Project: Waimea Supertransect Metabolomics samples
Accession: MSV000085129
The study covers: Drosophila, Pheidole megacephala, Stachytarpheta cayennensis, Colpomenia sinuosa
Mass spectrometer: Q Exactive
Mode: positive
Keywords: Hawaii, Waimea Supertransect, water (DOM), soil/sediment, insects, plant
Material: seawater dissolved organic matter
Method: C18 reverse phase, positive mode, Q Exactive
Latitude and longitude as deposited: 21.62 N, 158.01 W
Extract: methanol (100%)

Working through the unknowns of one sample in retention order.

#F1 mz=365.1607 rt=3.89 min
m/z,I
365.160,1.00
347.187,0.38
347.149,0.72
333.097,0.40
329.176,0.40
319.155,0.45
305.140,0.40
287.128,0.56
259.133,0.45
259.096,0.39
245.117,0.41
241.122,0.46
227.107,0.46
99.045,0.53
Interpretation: Likely calcium adduct ion: CaC16H30O5Na+.

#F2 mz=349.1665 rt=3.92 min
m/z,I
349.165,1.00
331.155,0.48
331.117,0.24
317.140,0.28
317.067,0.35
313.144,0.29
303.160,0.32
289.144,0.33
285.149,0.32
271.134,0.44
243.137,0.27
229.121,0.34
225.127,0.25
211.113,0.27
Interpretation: Ion formula probably C19H25O6+. This scan alone may not settle the call.
Assigned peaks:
349.165 = precursor
331.155 = C19H23O5+ (loss of H2O)
317.140 = C18H21O5+ (loss of CH4O)
313.144 = C19H21O4+ (loss of 2 H2O)
303.160 = C18H23O4+ (loss of CH2O2)
289.144 = C17H21O4+ (loss of C2H4O2)
285.149 = C18H21O3+ (loss of CH2O2 + H2O)
271.134 = C17H19O3+ (loss of C2H6O3)
243.137 = C16H19O2+
229.121 = C15H17O2+
225.127 = C16H17O+
211.113 = C15H15O+

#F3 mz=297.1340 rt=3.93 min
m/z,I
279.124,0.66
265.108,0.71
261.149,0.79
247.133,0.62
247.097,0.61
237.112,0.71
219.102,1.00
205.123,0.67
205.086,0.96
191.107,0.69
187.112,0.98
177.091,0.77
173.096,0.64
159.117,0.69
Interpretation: C15H21O6+; most likely C15H20O6 as [M+H]+. No structure assigned.
Assigned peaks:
279.124 = C15H19O5+ (loss of H2O)
265.108 = C14H17O5+ (loss of CH4O)
247.097 = C14H15O4+ (loss of CH6O2)
237.112 = C13H17O4+ (loss of C2H4O2)
219.102 = C13H15O3+ (loss of C2H6O3)
205.123 = C13H17O2+ (loss of C2H4O4)
205.086 = C12H13O3+ (loss of C3H8O3)
191.107 = C12H15O2+
187.112 = C13H15O+
177.091 = C11H13O2+
173.096 = C12H13O+
159.117 = C12H15+

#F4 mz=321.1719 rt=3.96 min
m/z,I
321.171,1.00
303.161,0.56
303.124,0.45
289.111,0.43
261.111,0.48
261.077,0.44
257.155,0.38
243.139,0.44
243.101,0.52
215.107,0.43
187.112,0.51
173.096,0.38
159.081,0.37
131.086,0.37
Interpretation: Composition C18H25O5+; not identified further. This scan alone may not settle the call.
Assigned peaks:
321.171 = precursor
303.161 = C18H23O4+ (loss of H2O)
261.111 = C15H17O4+ (loss of C3H8O)
257.155 = C17H21O2+ (loss of CH2O2 + H2O)
243.139 = C16H19O2+ (loss of C2H6O3)
243.101 = C15H15O3+ (loss of C3H10O2)
215.107 = C14H15O2+
187.112 = C13H15O+
173.096 = C12H13O+
159.081 = C11H11O+
131.086 = C10H11+

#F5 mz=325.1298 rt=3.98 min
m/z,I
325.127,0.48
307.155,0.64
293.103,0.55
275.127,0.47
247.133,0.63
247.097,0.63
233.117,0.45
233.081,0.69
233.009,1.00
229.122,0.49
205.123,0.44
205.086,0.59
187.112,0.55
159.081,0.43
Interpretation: Ion formula probably C16H21O7+. This scan alone may not settle the call.
Assigned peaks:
325.127 = precursor
293.103 = C15H17O6+ (loss of CH4O)
247.133 = C15H19O3+ (loss of CH2O4)
247.097 = C14H15O4+ (loss of C2H6O3)
233.117 = C14H17O3+ (loss of C2H4O4)
233.081 = C13H13O4+ (loss of C3H8O3)
229.122 = C15H17O2+ (loss of CH4O5)
205.123 = C13H17O2+
205.086 = C12H13O3+
187.112 = C13H15O+
159.081 = C11H11O+

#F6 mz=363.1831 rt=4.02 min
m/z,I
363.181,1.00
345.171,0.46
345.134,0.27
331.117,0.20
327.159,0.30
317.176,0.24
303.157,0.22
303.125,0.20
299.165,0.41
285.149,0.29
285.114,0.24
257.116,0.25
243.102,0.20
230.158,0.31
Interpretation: C20H27O6+; most likely C20H26O6 as [M+H]+. No structure assigned. This scan alone may not settle the call.
Assigned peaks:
363.181 = precursor
345.171 = C20H25O5+ (loss of H2O)
327.159 = C20H23O4+ (loss of 2 H2O)
317.176 = C19H25O4+ (loss of CH2O2)
303.125 = C17H19O5+ (loss of C3H8O)
299.165 = C19H23O3+ (loss of CH2O2 + H2O)
285.149 = C18H21O3+ (loss of C2H6O3)
285.114 = C17H17O4+ (loss of C3H10O2)
257.116 = C16H17O3+
243.102 = C15H15O3+

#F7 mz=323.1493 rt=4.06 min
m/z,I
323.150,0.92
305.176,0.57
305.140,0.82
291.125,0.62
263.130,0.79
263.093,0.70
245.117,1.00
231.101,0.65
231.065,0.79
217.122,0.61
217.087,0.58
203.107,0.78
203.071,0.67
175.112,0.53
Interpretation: C17H23O6+; most likely C17H22O6 as [M+H]+. No structure assigned.
Assigned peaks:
323.150 = precursor
305.140 = C17H21O5+ (loss of H2O)
291.125 = C16H19O5+ (loss of CH4O)
263.130 = C15H19O4+ (loss of C2H4O2)
263.093 = C14H15O5+ (loss of C3H8O)
245.117 = C15H17O3+ (loss of C2H6O3)
231.101 = C14H15O3+ (loss of C3H8O3)
217.122 = C14H17O2+
217.087 = C13H13O3+
203.107 = C13H15O2+
203.071 = C12H11O3+
175.112 = C12H15O+

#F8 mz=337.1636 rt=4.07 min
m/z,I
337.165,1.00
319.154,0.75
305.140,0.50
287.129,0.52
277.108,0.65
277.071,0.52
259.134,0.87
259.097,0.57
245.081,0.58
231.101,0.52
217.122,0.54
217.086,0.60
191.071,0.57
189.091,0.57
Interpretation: Likely calcium adduct ion: CaC18H30OCl+.

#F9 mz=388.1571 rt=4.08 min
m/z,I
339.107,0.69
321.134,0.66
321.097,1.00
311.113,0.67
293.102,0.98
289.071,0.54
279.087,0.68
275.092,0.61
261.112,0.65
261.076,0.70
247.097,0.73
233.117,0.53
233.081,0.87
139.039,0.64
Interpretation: Reads as metal adduct ion.

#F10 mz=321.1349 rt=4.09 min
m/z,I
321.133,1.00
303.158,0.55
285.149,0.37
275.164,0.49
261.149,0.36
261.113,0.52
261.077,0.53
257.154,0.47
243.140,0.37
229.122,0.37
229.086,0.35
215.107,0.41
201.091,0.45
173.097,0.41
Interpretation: Ion formula probably C17H21O6+.
Assigned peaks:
321.133 = precursor
261.113 = C15H17O4+ (loss of C2H4O2)
261.077 = C14H13O5+ (loss of C3H8O)
243.140 = C16H19O2+ (loss of CH2O4)
229.122 = C15H17O2+ (loss of C2H4O4)
229.086 = C14H13O3+ (loss of C3H8O3)
215.107 = C14H15O2+
201.091 = C13H13O2+
173.097 = C12H13O+

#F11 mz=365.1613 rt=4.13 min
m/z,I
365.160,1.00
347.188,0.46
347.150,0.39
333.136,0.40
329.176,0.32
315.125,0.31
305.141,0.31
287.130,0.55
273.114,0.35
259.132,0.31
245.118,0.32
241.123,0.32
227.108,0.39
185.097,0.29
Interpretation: C19H25O7+; most likely C19H24O7 as [M+H]+. No structure assigned.
Assigned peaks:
365.160 = precursor
347.150 = C19H23O6+ (loss of H2O)
333.136 = C18H21O6+ (loss of CH4O)
315.125 = C18H19O5+ (loss of CH6O2)
305.141 = C17H21O5+ (loss of C2H4O2)
287.130 = C17H19O4+ (loss of C2H6O3)
273.114 = C16H17O4+ (loss of C3H8O3)
259.132 = C16H19O3+
245.118 = C15H17O3+
241.123 = C16H17O2+
227.108 = C15H15O2+
185.097 = C13H13O+

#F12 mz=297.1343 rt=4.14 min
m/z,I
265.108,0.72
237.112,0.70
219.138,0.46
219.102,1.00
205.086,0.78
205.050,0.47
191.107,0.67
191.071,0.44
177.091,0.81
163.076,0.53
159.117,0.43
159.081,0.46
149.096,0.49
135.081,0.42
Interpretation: C15H21O6+; most likely C15H20O6 as [M+H]+. No structure assigned.
Assigned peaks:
265.108 = C14H17O5+ (loss of CH4O)
237.112 = C13H17O4+ (loss of C2H4O2)
219.138 = C14H19O2+ (loss of CH2O4)
219.102 = C13H15O3+ (loss of C2H6O3)
205.086 = C12H13O3+ (loss of C3H8O3)
191.107 = C12H15O2+
191.071 = C11H11O3+
177.091 = C11H13O2+
163.076 = C10H11O2+
159.117 = C12H15+
159.081 = C11H11O+
149.096 = C10H13O+
135.081 = C9H11O+

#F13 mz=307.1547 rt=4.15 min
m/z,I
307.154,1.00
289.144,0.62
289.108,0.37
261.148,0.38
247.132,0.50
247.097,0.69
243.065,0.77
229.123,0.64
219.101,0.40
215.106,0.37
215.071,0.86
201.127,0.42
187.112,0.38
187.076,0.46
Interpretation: C17H23O5+; most likely C17H22O5 as [M+H]+. No structure assigned.
Assigned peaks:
307.154 = precursor
289.144 = C17H21O4+ (loss of H2O)
261.148 = C16H21O3+ (loss of CH2O2)
247.132 = C15H19O3+ (loss of C2H4O2)
247.097 = C14H15O4+ (loss of C3H8O)
229.123 = C15H17O2+ (loss of C2H6O3)
219.101 = C13H15O3+ (loss of C4H8O2)
201.127 = C14H17O+
187.112 = C13H15O+
187.076 = C12H11O2+

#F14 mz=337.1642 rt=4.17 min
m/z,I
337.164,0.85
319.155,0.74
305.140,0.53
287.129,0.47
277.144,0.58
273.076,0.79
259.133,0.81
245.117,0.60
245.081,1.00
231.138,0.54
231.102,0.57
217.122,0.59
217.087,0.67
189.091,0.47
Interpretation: C18H25O6+; most likely C18H24O6 as [M+H]+. No structure assigned. This scan alone may not settle the call.
Chance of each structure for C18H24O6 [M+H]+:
CCCC1C2=C(CCC3=C(CC1CC)C(=O)OC3O)C(O)OC2=O, p=0.19
CC(O)C1OC(=O)CC2C3(C)CCCC4(C)C(=O)OC(C43)C3OC132 (in silico), p=0.12
CC1C2OC(=O)C3C(=O)C(C)(O)OC2C2CCCCC2C1(C)C3=O, p=0.06
COC1OC(=O)C=C2C3(C)CCCC(C)(C(C)=O)C3C(O)C3OC213, p=0.03
not listed, p=0.60
Assigned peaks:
337.164 = precursor
319.155 = C18H23O5+ (loss of H2O)
305.140 = C17H21O5+ (loss of CH4O)
287.129 = C17H19O4+ (loss of CH6O2)
277.144 = C16H21O4+ (loss of C2H4O2)
259.133 = C16H19O3+ (loss of C2H6O3)
245.117 = C15H17O3+ (loss of C3H8O3)
231.138 = C15H19O2+
231.102 = C14H15O3+
217.122 = C14H17O2+
217.087 = C13H13O3+
189.091 = C12H13O2+

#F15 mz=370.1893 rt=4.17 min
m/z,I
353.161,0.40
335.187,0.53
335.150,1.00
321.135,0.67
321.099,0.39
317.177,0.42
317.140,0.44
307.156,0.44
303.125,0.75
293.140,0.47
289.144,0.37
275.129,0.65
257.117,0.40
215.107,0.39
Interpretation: Reads as metal adduct ion.

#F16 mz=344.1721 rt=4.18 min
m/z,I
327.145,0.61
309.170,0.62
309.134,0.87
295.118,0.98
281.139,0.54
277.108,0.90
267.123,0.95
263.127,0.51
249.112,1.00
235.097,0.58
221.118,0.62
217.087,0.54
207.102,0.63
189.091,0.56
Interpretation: Likely calcium adduct ion: CaC13H31NO5Na+.

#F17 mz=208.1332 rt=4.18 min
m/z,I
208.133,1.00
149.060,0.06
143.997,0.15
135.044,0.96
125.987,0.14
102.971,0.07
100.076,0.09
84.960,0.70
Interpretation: Composition C12H18NO2+; not identified further.

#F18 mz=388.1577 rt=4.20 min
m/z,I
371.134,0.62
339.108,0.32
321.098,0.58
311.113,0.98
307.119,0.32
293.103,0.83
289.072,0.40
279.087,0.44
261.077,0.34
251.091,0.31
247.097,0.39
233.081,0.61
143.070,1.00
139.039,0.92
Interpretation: Reads as metal adduct ion.

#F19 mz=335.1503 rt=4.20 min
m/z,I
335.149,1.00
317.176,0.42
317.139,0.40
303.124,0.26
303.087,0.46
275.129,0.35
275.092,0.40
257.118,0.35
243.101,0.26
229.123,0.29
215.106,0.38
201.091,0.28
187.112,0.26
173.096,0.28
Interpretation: Ion formula probably C18H23O6+.
Assigned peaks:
335.149 = precursor
317.139 = C18H21O5+ (loss of H2O)
303.124 = C17H19O5+ (loss of CH4O)
275.129 = C16H19O4+ (loss of C2H4O2)
275.092 = C15H15O5+ (loss of C3H8O)
257.118 = C16H17O3+ (loss of C2H6O3)
243.101 = C15H15O3+ (loss of C3H8O3)
229.123 = C15H17O2+
215.106 = C14H15O2+
201.091 = C13H13O2+
187.112 = C13H15O+
173.096 = C12H13O+

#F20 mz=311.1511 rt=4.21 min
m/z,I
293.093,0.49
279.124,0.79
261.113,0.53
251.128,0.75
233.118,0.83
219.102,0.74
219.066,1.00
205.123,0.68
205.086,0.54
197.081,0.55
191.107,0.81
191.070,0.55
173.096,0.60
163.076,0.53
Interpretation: C16H23O6+; most likely C16H22O6 as [M+H]+. No structure assigned.
Assigned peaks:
279.124 = C15H19O5+ (loss of CH4O)
261.113 = C15H17O4+ (loss of CH6O2)
251.128 = C14H19O4+ (loss of C2H4O2)
233.118 = C14H17O3+ (loss of C2H6O3)
219.102 = C13H15O3+ (loss of C3H8O3)
205.123 = C13H17O2+
205.086 = C12H13O3+
197.081 = C10H13O4+
191.107 = C12H15O2+
191.070 = C11H11O3+
173.096 = C12H13O+
163.076 = C10H11O2+

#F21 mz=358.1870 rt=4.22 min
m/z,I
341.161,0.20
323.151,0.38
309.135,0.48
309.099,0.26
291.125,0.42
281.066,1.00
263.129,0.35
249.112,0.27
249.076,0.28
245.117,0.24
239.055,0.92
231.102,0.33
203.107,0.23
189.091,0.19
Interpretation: C17H28NO7+; most likely C17H24O7 as [M+NH4]+. No structure assigned. Likely class: Prenol lipids.
Assigned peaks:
341.161 = C17H25O7+ (loss of NH3)
323.151 = C17H23O6+ (loss of H2O + NH3)
309.135 = C16H21O6+ (loss of CH7NO)
291.125 = C16H19O5+ (loss of CH9NO2)
263.129 = C15H19O4+ (loss of C2H9NO3)
249.112 = C14H17O4+
245.117 = C15H17O3+
231.102 = C14H15O3+
189.091 = C12H13O2+

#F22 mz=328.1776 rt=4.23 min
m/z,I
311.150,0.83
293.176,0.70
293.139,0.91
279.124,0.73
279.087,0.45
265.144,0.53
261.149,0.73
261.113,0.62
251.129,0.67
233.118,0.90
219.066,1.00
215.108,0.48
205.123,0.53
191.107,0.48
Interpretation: C16H26NO6+; most likely C16H22O6 as [M+NH4]+. No structure assigned.
Assigned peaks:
311.150 = C16H23O6+ (loss of NH3)
293.139 = C16H21O5+ (loss of H2O + NH3)
279.124 = C15H19O5+ (loss of CH7NO)
265.144 = C15H21O4+ (loss of CH5NO2)
261.113 = C15H17O4+ (loss of CH9NO2)
251.129 = C14H19O4+ (loss of C2H7NO2)
233.118 = C14H17O3+ (loss of C2H9NO3)
215.108 = C14H15O2+
205.123 = C13H17O2+
191.107 = C12H15O2+

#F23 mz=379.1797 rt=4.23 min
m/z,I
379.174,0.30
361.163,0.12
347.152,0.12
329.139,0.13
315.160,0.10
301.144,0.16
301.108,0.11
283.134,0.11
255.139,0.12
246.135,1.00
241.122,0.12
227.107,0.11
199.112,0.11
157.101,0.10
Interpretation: Likely calcium adduct ion: CaC14H31N2O7+.

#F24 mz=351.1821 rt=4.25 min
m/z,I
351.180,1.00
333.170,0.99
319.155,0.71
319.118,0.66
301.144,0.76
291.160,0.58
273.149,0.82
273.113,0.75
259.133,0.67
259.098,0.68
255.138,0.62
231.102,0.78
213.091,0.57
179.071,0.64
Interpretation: C19H27O6+; most likely C19H26O6 as [M+H]+. No structure assigned.
Assigned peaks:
351.180 = precursor
333.170 = C19H25O5+ (loss of H2O)
319.155 = C18H23O5+ (loss of CH4O)
301.144 = C18H21O4+ (loss of CH6O2)
291.160 = C17H23O4+ (loss of C2H4O2)
273.149 = C17H21O3+ (loss of C2H6O3)
273.113 = C16H17O4+ (loss of C3H10O2)
259.133 = C16H19O3+ (loss of C3H8O3)
255.138 = C17H19O2+ (loss of C2H8O4)
231.102 = C14H15O3+
179.071 = C10H11O3+

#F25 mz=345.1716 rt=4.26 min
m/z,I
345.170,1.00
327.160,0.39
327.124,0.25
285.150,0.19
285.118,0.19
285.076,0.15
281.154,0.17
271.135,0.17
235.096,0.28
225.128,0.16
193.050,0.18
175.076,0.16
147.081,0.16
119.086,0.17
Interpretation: C20H25O5+; most likely C20H24O5 as [M+H]+. No structure assigned.
Assigned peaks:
345.170 = precursor
327.160 = C20H23O4+ (loss of H2O)
285.150 = C18H21O3+ (loss of C2H4O2)
281.154 = C19H21O2+ (loss of CH2O2 + H2O)
271.135 = C17H19O3+ (loss of C3H6O2)
235.096 = C13H15O4+
225.128 = C16H17O+
193.050 = C10H9O4+
175.076 = C11H11O2+
147.081 = C10H11O+
119.086 = C9H11+

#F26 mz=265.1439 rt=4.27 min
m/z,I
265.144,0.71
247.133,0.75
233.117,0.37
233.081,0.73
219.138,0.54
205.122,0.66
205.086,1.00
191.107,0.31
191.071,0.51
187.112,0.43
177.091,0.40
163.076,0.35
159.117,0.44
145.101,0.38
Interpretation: C15H21O4+; most likely C15H20O4 as [M+H]+. No structure assigned.
Chance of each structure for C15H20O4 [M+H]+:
CC(C(=O)O)=C1CCC2(C)CCC(=O)C(C)C2C1=O, p=0.20
not listed, p=0.80
Assigned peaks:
265.144 = precursor
247.133 = C15H19O3+ (loss of H2O)
233.117 = C14H17O3+ (loss of CH4O)
219.138 = C14H19O2+ (loss of CH2O2)
205.122 = C13H17O2+ (loss of C2H4O2)
205.086 = C12H13O3+ (loss of C3H8O)
191.107 = C12H15O2+ (loss of C3H6O2)
191.071 = C11H11O3+ (loss of C4H10O)
187.112 = C13H15O+ (loss of C2H6O3)
177.091 = C11H13O2+ (loss of C4H8O2)
163.076 = C10H11O2+
159.117 = C12H15+
145.101 = C11H13+

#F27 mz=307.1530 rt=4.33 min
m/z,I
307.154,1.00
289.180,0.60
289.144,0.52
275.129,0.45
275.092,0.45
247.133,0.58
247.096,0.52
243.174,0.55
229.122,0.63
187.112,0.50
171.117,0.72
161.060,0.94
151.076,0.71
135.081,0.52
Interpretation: C17H23O5+; most likely C17H22O5 as [M+H]+. No structure assigned.
Assigned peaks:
307.154 = precursor
289.144 = C17H21O4+ (loss of H2O)
275.129 = C16H19O4+ (loss of CH4O)
247.133 = C15H19O3+ (loss of C2H4O2)
247.096 = C14H15O4+ (loss of C3H8O)
229.122 = C15H17O2+ (loss of C2H6O3)
187.112 = C13H15O+
171.117 = C13H15+
161.060 = C10H9O2+
151.076 = C9H11O2+
135.081 = C9H11O+

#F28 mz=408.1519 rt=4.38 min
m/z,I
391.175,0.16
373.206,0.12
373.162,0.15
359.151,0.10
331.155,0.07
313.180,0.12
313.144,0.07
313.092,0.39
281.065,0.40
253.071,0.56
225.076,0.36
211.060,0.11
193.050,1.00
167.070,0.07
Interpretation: Ion formula probably C16H26NO11+.
Assigned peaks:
313.092 = C14H17O8+ (loss of C2H9NO3)
281.065 = C13H13O7+
225.076 = C11H13O5+
211.060 = C10H11O5+
193.050 = C10H9O4+
167.070 = C9H11O3+

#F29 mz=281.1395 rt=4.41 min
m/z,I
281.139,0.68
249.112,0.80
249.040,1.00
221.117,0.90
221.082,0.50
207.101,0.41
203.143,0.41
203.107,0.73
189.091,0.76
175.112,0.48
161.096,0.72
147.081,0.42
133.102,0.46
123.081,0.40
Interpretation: Composition C15H21O5+; not identified further.
Assigned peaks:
281.139 = precursor
249.112 = C14H17O4+ (loss of CH4O)
221.117 = C13H17O3+ (loss of C2H4O2)
221.082 = C12H13O4+ (loss of C3H8O)
207.101 = C12H15O3+ (loss of C3H6O2)
203.143 = C14H19O+ (loss of CH2O4)
203.107 = C13H15O2+ (loss of C2H6O3)
189.091 = C12H13O2+ (loss of C3H8O3)
175.112 = C12H15O+
161.096 = C11H13O+
147.081 = C10H11O+
133.102 = C10H13+
123.081 = C8H11O+
